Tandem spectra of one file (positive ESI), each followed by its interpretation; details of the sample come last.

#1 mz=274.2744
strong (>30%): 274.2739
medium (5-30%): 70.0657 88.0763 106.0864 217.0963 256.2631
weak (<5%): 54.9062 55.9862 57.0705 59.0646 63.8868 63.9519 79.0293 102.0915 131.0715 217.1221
[M+H]+ of C16H35NO2; a weak lead is Lauryldiethanolamine, CCCCCCCCCCCCN(CCO)CCO or something close to it. Estimated probability 0.55. RT = 12.5 min.
Peak formulas, by exact mass: 57.0705 C4H9+; 70.0657 C4H8N+; 88.0763 C4H10NO+ (loss of C12H26O); 102.0915 C5H12NO+ (loss of C11H24O); 106.0864 C4H12NO2+ (loss of C12H24); 256.2631 C16H34NO+ (loss of H2O); 274.2739 precursor
Structure candidates, most likely first: Lauryldiethanolamine, CCCCCCCCCCCCN(CCO)CCO as [M+H]+: 0.33; Palmitic acid, CCCCCCCCCCCCCCCC(=O)O as [M+NH4]+: 0.30; something else: 0.37

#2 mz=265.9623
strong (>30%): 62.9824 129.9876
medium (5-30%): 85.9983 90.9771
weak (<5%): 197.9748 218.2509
Likely inorganic or metal-containing ion. Estimated probability 0.80. RT = 12.5 min

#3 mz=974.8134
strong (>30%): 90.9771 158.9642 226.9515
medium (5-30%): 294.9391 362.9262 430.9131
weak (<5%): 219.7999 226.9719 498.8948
Reads as salt cluster ion (C14H10O24F6Na13+). Estimated probability 0.88. RT = 12.5 min

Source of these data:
Acquired on: Q Exactive HF
Study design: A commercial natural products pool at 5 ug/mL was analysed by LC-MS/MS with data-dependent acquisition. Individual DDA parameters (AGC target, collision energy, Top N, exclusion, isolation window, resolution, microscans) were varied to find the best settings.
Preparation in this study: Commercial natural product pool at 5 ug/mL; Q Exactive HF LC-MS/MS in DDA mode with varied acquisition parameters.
Method: DDA, MS2 resolution 15K
Dose: 5 ug/mL
Material: commercial natural products pool
Dataset: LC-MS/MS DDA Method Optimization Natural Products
